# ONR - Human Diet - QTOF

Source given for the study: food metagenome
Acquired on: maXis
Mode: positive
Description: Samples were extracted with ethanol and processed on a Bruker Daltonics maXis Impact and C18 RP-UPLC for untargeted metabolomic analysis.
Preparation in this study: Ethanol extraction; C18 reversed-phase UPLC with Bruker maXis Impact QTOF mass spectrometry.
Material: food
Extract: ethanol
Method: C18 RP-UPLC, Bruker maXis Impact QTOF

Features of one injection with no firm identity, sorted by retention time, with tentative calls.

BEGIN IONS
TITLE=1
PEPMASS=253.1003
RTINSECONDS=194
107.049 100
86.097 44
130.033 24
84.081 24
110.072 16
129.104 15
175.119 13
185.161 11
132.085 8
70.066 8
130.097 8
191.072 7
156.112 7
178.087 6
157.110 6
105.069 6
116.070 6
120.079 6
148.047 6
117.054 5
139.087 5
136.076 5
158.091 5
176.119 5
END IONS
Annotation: Ion formula probably C12H17N2O2S+. A better scan would help confirm this. (p = 0.70).
Peak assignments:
  178.087 C10H12NO2+ (loss of C2H5NS)
  139.087 C7H11N2O+
  136.076 C8H10NO+
  132.085 C6H14NS+
  130.033 C5H8NOS+
  116.070 C5H10NO2+
  107.049 C7H7O+
  86.097 C5H12N+
  84.081 C5H10N+
  70.066 C4H8N+

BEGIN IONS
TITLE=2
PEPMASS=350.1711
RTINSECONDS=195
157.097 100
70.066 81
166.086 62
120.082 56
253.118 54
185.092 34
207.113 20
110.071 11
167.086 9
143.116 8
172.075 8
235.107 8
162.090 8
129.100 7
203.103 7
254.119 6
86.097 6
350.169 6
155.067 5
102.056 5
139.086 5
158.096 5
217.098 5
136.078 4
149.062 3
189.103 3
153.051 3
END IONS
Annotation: Tentatively Pro-Ser-Phe, O=C(O)C(Cc1ccccc1)NC(=O)C(CO)NC(=O)C1CCCN1 or a related isomer (C17H23N3O5, [M+H]+). (p = 0.67).
Possible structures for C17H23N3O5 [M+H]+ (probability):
  Pro-Ser-Phe, O=C(O)C(Cc1ccccc1)NC(=O)C(CO)NC(=O)C1CCCN1 0.67
  something else 0.33
Peak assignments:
  350.169 C17H24N3O5+ precursor
  253.118 C12H17N2O4+ (loss of C5H7NO)
  235.107 C12H15N2O3+
  207.113 C11H15N2O2+
  203.103 C8H15N2O4+
  185.092 C8H13N2O3+
  172.075 C11H10NO+
  167.086 C13H11+
  166.086 C9H12NO2+
  158.096 C11H12N+
  157.097 C7H13N2O2+
  155.067 C3H11N2O5+
  120.082 C8H10N+
  110.071 C5H8N3+
  86.097 C5H12N+
  70.066 C4H8N+

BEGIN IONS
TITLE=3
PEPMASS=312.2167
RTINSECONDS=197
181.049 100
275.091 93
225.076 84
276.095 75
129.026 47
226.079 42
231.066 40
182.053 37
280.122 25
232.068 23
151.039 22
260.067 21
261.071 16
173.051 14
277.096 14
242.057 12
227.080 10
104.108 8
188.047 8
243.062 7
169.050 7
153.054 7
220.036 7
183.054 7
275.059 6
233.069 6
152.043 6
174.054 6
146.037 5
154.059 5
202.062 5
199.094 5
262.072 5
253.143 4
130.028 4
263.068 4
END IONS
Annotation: Fragments with one fitting formula: 169.050 C8H9O4+.

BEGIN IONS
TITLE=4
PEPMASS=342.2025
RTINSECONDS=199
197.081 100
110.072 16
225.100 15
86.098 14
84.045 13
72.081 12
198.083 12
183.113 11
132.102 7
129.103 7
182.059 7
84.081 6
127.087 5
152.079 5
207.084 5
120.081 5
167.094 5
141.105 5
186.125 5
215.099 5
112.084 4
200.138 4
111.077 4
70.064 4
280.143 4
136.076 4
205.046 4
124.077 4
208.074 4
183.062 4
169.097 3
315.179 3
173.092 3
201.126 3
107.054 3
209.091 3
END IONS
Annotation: C16H28N3O5+; most likely C16H27N3O5 as [M+H]+. No structure assigned. A better scan would help confirm this. (p = 0.77).
Possible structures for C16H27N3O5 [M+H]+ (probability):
  CC(C)CC(NC(=O)C(NC(=O)C1CCC(=O)N1)C(C)C)C(=O)O (in silico) 0.08
  CCC(C)C(NC(=O)C(NC(=O)C1CCC(=O)N1)C(C)C)C(=O)O (in silico) 0.04
  something else 0.88
Peak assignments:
  225.100 C11H15NO4+•
  197.081 C10H13O4+
  183.113 C9H15N2O2+
  132.102 C6H14NO2+
  129.103 C6H13N2O+
  127.087 C6H11N2O+
  120.081 C8H10N+
  110.072 C5H8N3+
  84.081 C5H10N+
  84.045 C4H6NO+
  72.081 C4H10N+
  70.064 C4H8N+

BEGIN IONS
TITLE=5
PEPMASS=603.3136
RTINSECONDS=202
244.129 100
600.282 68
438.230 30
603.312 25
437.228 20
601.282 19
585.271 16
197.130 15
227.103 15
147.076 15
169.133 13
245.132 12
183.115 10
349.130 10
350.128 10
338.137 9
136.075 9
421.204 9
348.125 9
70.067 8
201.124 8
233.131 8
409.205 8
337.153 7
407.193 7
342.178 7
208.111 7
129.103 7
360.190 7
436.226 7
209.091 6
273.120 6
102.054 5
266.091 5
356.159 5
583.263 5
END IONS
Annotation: Tentatively CC(C)C(N)C(=O)N1CCCC1C(=O)NC(Cc1ccc(O)cc1)C(=O)N1CCCC1C(=O)NC(CCC(N)=O)C(=O)O or a related isomer (C29H42N6O8, [M+H]+). Likely class: Polypeptides. (p = 0.50).
Possible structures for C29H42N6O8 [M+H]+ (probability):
  CC(C)C(N)C(=O)N1CCCC1C(=O)NC(Cc1ccc(O)cc1)C(=O)N1CCCC1C(=O)NC(CCC(N)=O)C(=O)O 0.40
  CC(C)C(NC(=O)C1CCCN1)C(=O)NC(Cc1ccc(O)cc1)C(=O)NC(CCC(N)=O)C(=O)N1CCCC1C(=O)O (in silico) 0.04
  something else 0.56
Peak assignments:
  603.312 C29H43N6O8+ precursor
  438.230 C27H28N5O+
  437.228 C22H33N2O7+
  421.204 C15H29N6O8+
  409.205 C14H29N6O8+
  407.193 C19H27N4O6+
  350.128 C20H18N2O4+•
  342.178 C14H24N5O5+
  273.120 C10H17N4O5+
  244.129 C10H18N3O4+
  227.103 C10H15N2O4+
  209.091 C10H13N2O3+
  201.124 C9H17N2O3+
  169.133 C9H17N2O+
  147.076 C5H11N2O3+
  136.075 C8H10NO+
  129.103 C6H13N2O+

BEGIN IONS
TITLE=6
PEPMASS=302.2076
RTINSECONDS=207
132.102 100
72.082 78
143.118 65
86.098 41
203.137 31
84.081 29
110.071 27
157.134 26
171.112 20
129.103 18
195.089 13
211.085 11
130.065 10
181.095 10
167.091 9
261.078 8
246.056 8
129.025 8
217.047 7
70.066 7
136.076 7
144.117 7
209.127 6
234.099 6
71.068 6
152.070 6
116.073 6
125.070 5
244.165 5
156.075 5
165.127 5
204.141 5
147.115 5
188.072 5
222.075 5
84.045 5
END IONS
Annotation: C14H28N3O4+; most likely C14H27N3O4 as [M+H]+. No structure assigned. (p = 0.77).
Possible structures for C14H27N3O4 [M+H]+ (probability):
  Gly-Ile-Ile, CCC(C)C(NC(=O)C(NC(=O)CN)C(C)CC)C(=O)O 0.22
  Val-Ala-Ile, CCC(C)C(NC(=O)C(C)NC(=O)C(N)C(C)C)C(=O)O 0.09
  Ala-Val-Leu, CC(C)CC(NC(=O)C(NC(=O)C(C)N)C(C)C)C(=O)O 0.07
  Gly-Leu-Ile, CCC(C)C(NC(=O)C(CC(C)C)NC(=O)CN)C(=O)O 0.07
  Gly-Ile-Leu, CCC(C)C(NC(=O)CN)C(=O)NC(CC(C)C)C(=O)O 0.05
  something else 0.50
Peak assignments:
  244.165 C11H22N3O3+ (loss of C3H6O)
  171.112 C8H15N2O2+
  165.127 C11H17O+
  157.134 C8H17N2O+
  152.070 C8H10NO2+
  143.118 C7H15N2O+
  136.076 C8H10NO+
  132.102 C6H14NO2+
  130.065 C9H8N+
  129.103 C6H13N2O+
  110.071 C5H8N3+
  86.098 C5H12N+
  84.081 C5H10N+
  84.045 C4H6NO+
  72.082 C4H10N+

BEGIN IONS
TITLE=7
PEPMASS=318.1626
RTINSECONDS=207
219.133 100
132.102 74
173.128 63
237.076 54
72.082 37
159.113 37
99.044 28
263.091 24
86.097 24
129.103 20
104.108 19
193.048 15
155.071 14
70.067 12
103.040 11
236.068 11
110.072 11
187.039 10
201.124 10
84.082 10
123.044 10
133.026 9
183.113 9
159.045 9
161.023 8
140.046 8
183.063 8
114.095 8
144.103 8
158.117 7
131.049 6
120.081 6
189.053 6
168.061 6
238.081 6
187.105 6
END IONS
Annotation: Fragments with one fitting formula: 159.113 C7H15N2O2+, 132.102 C6H14NO2+, 120.081 C8H10N+, 110.072 C5H8N3+, 99.044 C5H7O2+, 86.097 C5H12N+.

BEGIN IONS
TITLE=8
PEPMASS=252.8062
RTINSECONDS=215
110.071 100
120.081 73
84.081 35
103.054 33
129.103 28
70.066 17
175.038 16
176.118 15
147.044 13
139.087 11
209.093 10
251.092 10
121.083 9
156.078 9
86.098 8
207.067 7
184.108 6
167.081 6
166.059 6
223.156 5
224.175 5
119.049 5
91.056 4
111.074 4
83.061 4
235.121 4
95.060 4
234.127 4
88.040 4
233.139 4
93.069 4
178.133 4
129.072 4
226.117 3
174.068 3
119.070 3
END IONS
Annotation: Unassigned.

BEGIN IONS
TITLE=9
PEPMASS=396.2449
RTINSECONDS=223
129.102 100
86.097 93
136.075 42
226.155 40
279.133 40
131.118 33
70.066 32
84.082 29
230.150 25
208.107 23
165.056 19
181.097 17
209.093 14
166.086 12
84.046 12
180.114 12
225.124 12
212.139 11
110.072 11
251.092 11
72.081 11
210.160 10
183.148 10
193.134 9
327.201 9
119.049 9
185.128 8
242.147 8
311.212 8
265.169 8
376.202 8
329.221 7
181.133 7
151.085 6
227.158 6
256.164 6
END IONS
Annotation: Fragments with one fitting formula: 136.075 C8H10NO+, 131.118 C6H15N2O+, 129.102 C6H13N2O+, 110.072 C5H8N3+, 86.097 C5H12N+, 72.081 C4H10N+, 70.066 C4H8N+.

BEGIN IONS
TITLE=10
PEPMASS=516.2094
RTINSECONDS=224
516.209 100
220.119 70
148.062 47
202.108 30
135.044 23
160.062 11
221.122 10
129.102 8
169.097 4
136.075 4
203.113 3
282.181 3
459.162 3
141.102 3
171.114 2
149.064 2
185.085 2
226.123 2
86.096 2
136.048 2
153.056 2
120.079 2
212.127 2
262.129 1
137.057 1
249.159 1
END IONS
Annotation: Fragments with one fitting formula: 169.097 C8H13N2O2+, 160.062 C7H6N5+, 148.062 C6H6N5+, 129.102 C6H13N2O+.

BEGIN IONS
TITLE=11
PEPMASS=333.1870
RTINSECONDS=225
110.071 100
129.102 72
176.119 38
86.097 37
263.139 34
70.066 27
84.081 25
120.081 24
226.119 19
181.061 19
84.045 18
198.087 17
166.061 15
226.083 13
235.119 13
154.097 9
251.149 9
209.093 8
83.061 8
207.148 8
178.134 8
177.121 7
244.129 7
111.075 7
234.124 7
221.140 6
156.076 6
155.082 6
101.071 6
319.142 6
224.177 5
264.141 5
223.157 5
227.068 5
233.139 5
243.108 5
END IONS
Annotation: Fragments with one fitting formula: 156.076 C6H10N3O2+, 154.097 C7H12N3O+, 129.102 C6H13N2O+, 120.081 C8H10N+, 110.071 C5H8N3+, 101.071 C4H9N2O+, 86.097 C5H12N+, 84.081 C5H10N+, 83.061 C4H7N2+, 70.066 C4H8N+.

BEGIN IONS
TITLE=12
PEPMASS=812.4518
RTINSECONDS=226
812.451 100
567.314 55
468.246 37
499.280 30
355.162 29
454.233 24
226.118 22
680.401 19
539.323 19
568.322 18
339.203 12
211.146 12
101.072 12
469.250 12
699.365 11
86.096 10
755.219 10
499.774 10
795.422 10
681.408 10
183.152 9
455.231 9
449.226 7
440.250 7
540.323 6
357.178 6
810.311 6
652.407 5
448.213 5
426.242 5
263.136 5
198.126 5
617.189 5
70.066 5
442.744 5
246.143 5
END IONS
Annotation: C36H62N9O12+; most likely C36H61N9O12 as [M+H]+. No structure assigned. A better scan would help confirm this. (p = 0.71).
Peak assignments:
  812.451 C36H62N9O12+ precursor
  449.226 C19H29N8O5+
  448.213 C15H34N3O12+
  226.118 C10H16N3O3+
  101.072 C4H9N2O+
  86.096 C5H12N+

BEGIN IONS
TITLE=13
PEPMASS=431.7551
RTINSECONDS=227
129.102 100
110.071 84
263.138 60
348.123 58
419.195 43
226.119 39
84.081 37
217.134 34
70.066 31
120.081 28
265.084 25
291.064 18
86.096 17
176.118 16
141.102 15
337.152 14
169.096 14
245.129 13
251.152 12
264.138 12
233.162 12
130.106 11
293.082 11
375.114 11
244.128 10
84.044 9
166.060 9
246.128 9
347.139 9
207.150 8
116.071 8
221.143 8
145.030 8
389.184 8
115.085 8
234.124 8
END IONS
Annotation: Fragments with one fitting formula: 129.102 C6H13N2O+, 120.081 C8H10N+, 116.071 C5H10NO2+, 110.071 C5H8N3+, 86.096 C5H12N+, 84.081 C5H10N+, 84.044 C4H6NO+, 70.066 C4H8N+.

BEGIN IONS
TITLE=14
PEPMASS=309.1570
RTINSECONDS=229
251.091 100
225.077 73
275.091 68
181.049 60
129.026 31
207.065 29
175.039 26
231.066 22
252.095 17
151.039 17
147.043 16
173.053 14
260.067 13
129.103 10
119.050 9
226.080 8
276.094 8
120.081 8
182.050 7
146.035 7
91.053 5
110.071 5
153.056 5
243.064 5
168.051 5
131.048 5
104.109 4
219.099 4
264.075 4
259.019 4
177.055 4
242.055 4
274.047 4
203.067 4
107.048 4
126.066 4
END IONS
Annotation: Fragments with one fitting formula: 129.103 C6H13N2O+, 120.081 C8H10N+, 110.071 C5H8N3+.

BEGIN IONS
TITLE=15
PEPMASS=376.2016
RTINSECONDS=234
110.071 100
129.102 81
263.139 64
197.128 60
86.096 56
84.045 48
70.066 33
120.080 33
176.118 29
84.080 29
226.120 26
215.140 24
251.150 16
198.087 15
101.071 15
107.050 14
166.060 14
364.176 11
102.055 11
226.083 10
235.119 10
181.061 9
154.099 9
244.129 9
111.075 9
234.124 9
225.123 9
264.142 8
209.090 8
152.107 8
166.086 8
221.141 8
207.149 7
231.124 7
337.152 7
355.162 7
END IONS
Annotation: Fragments with one fitting formula: 152.107 C9H14NO+, 129.102 C6H13N2O+, 120.080 C8H10N+, 110.071 C5H8N3+, 102.055 C4H8NO2+, 101.071 C4H9N2O+, 86.096 C5H12N+, 84.080 C5H10N+, 84.045 C4H6NO+.

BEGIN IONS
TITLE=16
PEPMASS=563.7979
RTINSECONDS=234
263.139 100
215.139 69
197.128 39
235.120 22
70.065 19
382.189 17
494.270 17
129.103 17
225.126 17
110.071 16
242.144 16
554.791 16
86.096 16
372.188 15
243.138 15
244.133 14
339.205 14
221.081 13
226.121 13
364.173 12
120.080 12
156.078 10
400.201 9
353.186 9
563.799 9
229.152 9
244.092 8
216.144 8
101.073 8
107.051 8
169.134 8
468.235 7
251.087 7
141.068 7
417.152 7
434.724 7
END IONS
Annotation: Fragments with one fitting formula: 169.134 C9H17N2O+, 110.071 C5H8N3+, 86.096 C5H12N+, 70.065 C4H8N+.
